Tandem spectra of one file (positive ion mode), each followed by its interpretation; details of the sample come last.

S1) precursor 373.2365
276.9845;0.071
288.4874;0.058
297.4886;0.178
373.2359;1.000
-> Best ion formula, uncertain: C21H34NaO4+. A better scan would help confirm this. RT = 7.4 min

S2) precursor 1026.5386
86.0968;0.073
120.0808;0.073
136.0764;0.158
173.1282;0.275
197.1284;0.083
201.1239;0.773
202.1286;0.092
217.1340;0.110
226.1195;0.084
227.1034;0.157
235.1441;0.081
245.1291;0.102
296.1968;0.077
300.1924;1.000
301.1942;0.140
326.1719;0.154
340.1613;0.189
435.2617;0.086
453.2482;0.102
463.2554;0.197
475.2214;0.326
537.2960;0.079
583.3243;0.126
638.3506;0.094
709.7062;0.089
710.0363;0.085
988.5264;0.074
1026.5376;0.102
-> By mass alone: 173.1282 C8H17N2O2+, 120.0808 C8H10N+, 86.0968 C5H12N+. RT = 5.3 min

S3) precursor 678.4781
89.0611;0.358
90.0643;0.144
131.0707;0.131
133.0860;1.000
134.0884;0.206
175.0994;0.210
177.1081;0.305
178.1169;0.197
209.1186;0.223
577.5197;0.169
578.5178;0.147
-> By mass alone: 133.0860 C6H13O3+, 131.0707 C6H11O3+. Often a marker: 133.0860 (polyethylene glycol unit); isomers are possible. RT = 7.2 min

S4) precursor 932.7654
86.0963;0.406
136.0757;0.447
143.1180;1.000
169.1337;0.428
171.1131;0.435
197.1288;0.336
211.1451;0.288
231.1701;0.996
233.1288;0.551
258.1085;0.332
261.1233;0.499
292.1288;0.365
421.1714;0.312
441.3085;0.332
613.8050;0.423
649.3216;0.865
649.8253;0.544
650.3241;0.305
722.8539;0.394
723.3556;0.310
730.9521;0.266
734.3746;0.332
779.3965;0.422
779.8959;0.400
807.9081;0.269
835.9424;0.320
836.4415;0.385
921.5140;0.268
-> By mass alone: 171.1131 C8H15N2O2+, 169.1337 C9H17N2O+, 143.1180 C7H15N2O+, 136.0757 C8H10NO+, 86.0963 C5H12N+. Often a marker: 136.0757 (tyrosine immonium), 86.0963 (leucine or isoleucine immonium); isomers are possible. RT = 5.3 min

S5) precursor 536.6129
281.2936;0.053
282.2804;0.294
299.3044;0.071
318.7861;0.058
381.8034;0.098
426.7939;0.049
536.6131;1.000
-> Reads as inorganic or metal-containing ion. A better scan would help confirm this. Estimated probability 0.78. RT = 10.7 min

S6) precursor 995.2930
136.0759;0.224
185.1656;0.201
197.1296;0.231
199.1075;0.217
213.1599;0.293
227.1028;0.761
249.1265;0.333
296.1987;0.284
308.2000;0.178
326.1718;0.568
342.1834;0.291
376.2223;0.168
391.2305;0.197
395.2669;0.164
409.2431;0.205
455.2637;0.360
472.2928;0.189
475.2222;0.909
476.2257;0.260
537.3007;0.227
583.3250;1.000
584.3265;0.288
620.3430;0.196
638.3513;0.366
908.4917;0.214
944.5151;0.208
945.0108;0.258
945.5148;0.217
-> By mass alone: 136.0759 C8H10NO+. Often a marker: 136.0759 (tyrosine immonium); isomers are possible. RT = 5.3 min

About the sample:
Source given for the study: food metagenome
MS platform: maXis
Run details: method: C18 reverse phase UHPLC, ESI positive, Bruker maXis impact HD; extract: ethanol-water (19:1); setting: solid material, frozen; material: Cheese_cow_semi_hard_or_soft
Dataset: GFOP - Food - Beverage - Data set 1
Tags: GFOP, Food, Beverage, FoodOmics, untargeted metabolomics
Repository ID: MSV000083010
